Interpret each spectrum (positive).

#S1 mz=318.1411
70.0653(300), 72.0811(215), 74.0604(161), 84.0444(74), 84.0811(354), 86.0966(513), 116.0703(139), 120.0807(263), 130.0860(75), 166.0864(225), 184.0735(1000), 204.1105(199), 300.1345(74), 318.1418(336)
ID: By mass alone: 120.0807 C8H10N+, 116.0703 C5H10NO2+, 86.0966 C5H12N+, 84.0811 C5H10N+, 84.0444 C4H6NO+, 74.0604 C3H8NO+, 72.0811 C4H10N+, 70.0653 C4H8N+. Possible markers: 120.0807 (phenylalanine immonium), 84.0811 (lysine or pipecolate immonium), 70.0653 (proline immonium). tR 61 s.

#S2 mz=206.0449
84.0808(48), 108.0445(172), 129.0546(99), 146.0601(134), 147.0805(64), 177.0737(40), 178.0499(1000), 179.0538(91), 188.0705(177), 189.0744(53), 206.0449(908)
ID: Likely xanthurenic acid, O=C(O)c1cc(O)c2cccc(O)c2n1 (C10H7NO4, [M+H]+). Class: Quinolines and derivatives. tR 64 s.
Annotated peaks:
  m/z 108.0445 C6H6NO+
  m/z 178.0499 C9H8NO3+
  m/z 206.0449 C10H8NO4+ precursor
Chance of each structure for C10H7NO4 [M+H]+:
  xanthurenic acid, O=C(O)c1cc(O)c2cccc(O)c2n1: 0.72
  something else: 0.28

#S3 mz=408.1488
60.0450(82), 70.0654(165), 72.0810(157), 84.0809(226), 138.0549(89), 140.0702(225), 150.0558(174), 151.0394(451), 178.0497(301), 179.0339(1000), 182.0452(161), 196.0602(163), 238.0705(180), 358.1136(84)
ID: Likely formula C16H25NO11 ([M+H]+, ion C16H26NO11+). Class: Organooxygen compounds. tR 64 s.
Annotated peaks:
  m/z 60.0450 C2H6NO+
  m/z 70.0654 C4H8N+
  m/z 72.0810 C4H10N+
  m/z 84.0809 C5H10N+
  m/z 138.0549 C7H8NO2+
  m/z 140.0702 C7H10NO2+
  m/z 150.0558 C8H8NO2+
  m/z 151.0394 C8H7O3+
  m/z 178.0497 C9H8NO3+
  m/z 179.0339 C9H7O4+
  m/z 182.0452 C8H8NO4+
  m/z 196.0602 C9H10NO4+
  m/z 358.1136 C15H20NO9+
Chance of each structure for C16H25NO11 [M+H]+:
  COC1(C(=O)O)CC(O)C(NC(C)=O)C(C(OC(C)=O)C(O)COC(C)=O)O1 (in silico): 0.08
  COC1(C(=O)O)CC(OC(C)=O)C(NC(C)=O)C(C(O)C(O)COC(C)=O)O1: 0.04
  something else: 0.88

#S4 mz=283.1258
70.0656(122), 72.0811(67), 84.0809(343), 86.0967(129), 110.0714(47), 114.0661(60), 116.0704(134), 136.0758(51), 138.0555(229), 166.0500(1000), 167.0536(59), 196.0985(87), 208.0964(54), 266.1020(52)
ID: Ion formula probably C11H20N2NaO5+. Another ion of the same compound would help confirm this. tR 65 s.
Annotated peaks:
  m/z 70.0656 C4H8N+
  m/z 72.0811 C4H10N+
  m/z 84.0809 C5H10N+
  m/z 86.0967 C5H12N+
  m/z 116.0704 C5H10NO2+
  m/z 136.0758 C8H10NO+
  m/z 138.0555 C7H8NO2+
  m/z 166.0500 C8H8NO3+
  m/z 208.0964 C11H14NO3+

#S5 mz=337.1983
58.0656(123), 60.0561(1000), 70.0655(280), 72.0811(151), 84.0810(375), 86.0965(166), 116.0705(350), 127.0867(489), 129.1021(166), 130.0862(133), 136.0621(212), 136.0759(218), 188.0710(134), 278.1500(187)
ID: By mass alone: 116.0705 C5H10NO2+, 86.0965 C5H12N+, 84.0810 C5H10N+, 72.0811 C4H10N+, 70.0655 C4H8N+, 58.0656 C3H8N+. Possible markers: 86.0965 (leucine or isoleucine immonium), 84.0810 (lysine or pipecolate immonium), 70.0655 (proline immonium). tR 60 s.

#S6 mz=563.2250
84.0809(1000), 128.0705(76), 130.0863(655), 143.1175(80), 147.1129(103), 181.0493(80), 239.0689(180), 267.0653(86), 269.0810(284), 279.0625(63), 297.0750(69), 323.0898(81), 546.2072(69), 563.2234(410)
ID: Ion formula probably C27H35N2O11+. tR 65 s.
Annotated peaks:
  m/z 84.0809 C5H10N+
  m/z 128.0705 C6H10NO2+
  m/z 130.0863 C6H12NO2+
  m/z 143.1175 C7H15N2O+
  m/z 147.1129 C6H15N2O2+
  m/z 181.0493 C9H9O4+
  m/z 239.0689 C15H11O3+
  m/z 267.0653 C16H11O4+
  m/z 269.0810 C16H13O4+
  m/z 279.0625 C12H11N2O6+
  m/z 297.0750 C17H13O5+
  m/z 323.0898 C19H15O5+
  m/z 563.2234 C27H35N2O11+ precursor

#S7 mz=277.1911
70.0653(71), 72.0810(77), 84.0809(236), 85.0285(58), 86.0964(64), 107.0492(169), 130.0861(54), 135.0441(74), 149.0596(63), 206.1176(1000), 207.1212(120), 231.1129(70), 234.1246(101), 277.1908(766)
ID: Ion formula probably C16H25N2O2+. tR 61 s.
Annotated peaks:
  m/z 70.0653 C4H8N+
  m/z 72.0810 C4H10N+
  m/z 84.0809 C5H10N+
  m/z 85.0285 C4H5O2+
  m/z 86.0964 C5H12N+
  m/z 107.0492 C7H7O+
  m/z 130.0861 C6H12NO2+
  m/z 135.0441 C8H7O2+
  m/z 149.0596 C9H9O2+
  m/z 206.1176 C12H16NO2+
  m/z 277.1908 C16H25N2O2+ precursor

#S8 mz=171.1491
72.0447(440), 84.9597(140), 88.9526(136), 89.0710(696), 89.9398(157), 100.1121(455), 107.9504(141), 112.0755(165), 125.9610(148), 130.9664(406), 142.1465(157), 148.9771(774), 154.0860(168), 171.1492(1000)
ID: Likely formula C9H18N2O ([M+H]+, ion C9H19N2O+). tR 59 s.

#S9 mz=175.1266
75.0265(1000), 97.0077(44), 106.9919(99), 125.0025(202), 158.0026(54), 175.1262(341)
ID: Likely formula C8H18N2S ([M+H]+, ion C8H19N2S+). tR 62 s.
Annotated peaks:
  m/z 75.0265 C3H7S+
  m/z 175.1262 C8H19N2S+ precursor
Chance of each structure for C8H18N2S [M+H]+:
  N-(2-methylsulfanylethyl)piperidin-4-amine, CSCCNC1CCNCC1: 0.39
  something else: 0.61

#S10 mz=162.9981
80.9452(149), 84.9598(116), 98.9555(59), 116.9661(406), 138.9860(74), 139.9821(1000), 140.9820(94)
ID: Reads as inorganic or metal-containing ion. tR 63 s.

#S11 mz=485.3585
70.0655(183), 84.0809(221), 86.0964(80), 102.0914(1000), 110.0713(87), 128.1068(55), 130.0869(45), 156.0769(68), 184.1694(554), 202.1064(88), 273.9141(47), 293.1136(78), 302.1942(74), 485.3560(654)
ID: [M+H]+ of C26H48N2O6; best candidate, uncertain: CC1(C)CC(OC(=O)CCC(=O)OC2CC(C)(C)N(CCO)C(C)(C)C2)CC(C)(C)N1CCO. tR 60 s.
Annotated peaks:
  m/z 70.0655 C4H8N+
  m/z 84.0809 C5H10N+
  m/z 86.0964 C5H12N+
  m/z 102.0914 C5H12NO+
  m/z 128.1068 C7H14NO+
  m/z 130.0869 C6H12NO2+
  m/z 184.1694 C11H22NO+
  m/z 202.1064 C9H16NO4+
  m/z 302.1942 C15H28NO5+
  m/z 485.3560 C26H49N2O6+ precursor
Chance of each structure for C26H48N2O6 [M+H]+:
  CC1(C)CC(OC(=O)CCC(=O)OC2CC(C)(C)N(CCO)C(C)(C)C2)CC(C)(C)N1CCO: 0.63
  CCON1C(C)(C)CC(OC(=O)CCC(=O)OC2CC(C)(C)N(OCC)C(C)(C)C2)CC1(C)C: 0.05
  something else: 0.32

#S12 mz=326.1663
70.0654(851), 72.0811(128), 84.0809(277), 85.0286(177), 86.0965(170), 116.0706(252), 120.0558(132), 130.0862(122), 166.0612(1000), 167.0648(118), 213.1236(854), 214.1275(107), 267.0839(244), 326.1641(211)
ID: Ion formula probably C13H25N3NaO5+. Another ion of the same compound would help confirm this. tR 62 s.
Annotated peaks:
  m/z 70.0654 C4H8N+
  m/z 72.0811 C4H10N+
  m/z 84.0809 C5H10N+
  m/z 85.0286 C4H5O2+
  m/z 86.0965 C5H12N+
  m/z 116.0706 C5H10NO2+
  m/z 120.0558 C6H6N3+
  m/z 130.0862 C6H12NO2+
  m/z 166.0612 C7H8N3O2+
  m/z 213.1236 C10H17N2O3+

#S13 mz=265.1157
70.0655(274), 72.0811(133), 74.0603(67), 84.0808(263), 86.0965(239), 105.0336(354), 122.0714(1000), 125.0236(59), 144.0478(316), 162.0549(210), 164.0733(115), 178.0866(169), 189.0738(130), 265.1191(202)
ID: By mass alone: 86.0965 C5H12N+, 84.0808 C5H10N+, 74.0603 C3H8NO+, 72.0811 C4H10N+, 70.0655 C4H8N+. Possible markers: 86.0965 (leucine or isoleucine immonium), 84.0808 (lysine or pipecolate immonium), 70.0655 (proline immonium). tR 65 s.

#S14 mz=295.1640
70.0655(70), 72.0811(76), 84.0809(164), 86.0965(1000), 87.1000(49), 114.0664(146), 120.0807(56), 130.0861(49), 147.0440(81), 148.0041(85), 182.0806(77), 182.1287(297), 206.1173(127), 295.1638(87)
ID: [M+H]+ of C15H22N2O4; a weak lead is H-Leu-Tyr-OH, CC(C)CC(N)C(=O)NC(Cc1ccc(O)cc1)C(=O)O or something close to it. Class: Carboxylic acids and derivatives. tR 61 s.
Annotated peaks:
  m/z 70.0655 C4H8N+
  m/z 72.0811 C4H10N+
  m/z 84.0809 C5H10N+
  m/z 86.0965 C5H12N+
  m/z 120.0807 C8H10N+
  m/z 130.0861 C6H12NO2+
  m/z 147.0440 C9H7O2+
  m/z 182.0806 C9H12NO3+
  m/z 206.1173 C12H16NO2+
  m/z 295.1638 C15H23N2O4+ precursor
Chance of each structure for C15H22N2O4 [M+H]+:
  Ile-Tyr, CCC(C)C(N)C(=O)NC(Cc1ccc(O)cc1)C(=O)O: 0.07
  H-Leu-Tyr-OH, CC(C)CC(N)C(=O)NC(Cc1ccc(O)cc1)C(=O)O: 0.05
  something else: 0.88

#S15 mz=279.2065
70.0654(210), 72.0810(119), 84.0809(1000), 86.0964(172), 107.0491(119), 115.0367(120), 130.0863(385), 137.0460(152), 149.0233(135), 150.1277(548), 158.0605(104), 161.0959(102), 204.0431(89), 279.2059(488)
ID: Ion formula probably C16H27N2O2+. tR 59 s.
Annotated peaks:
  m/z 70.0654 C4H8N+
  m/z 72.0810 C4H10N+
  m/z 84.0809 C5H10N+
  m/z 86.0964 C5H12N+
  m/z 107.0491 C7H7O+
  m/z 130.0863 C6H12NO2+
  m/z 150.1277 C10H16N+
  m/z 161.0959 C11H13O+
  m/z 279.2059 C16H27N2O2+ precursor

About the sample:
Organism: Mus musculus
Mass spectrometer: Q Exactive
Study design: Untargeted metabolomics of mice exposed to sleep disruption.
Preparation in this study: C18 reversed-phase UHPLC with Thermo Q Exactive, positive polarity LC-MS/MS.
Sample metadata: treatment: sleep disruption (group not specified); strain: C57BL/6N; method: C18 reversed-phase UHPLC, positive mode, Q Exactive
Project: ONR MouseStudy
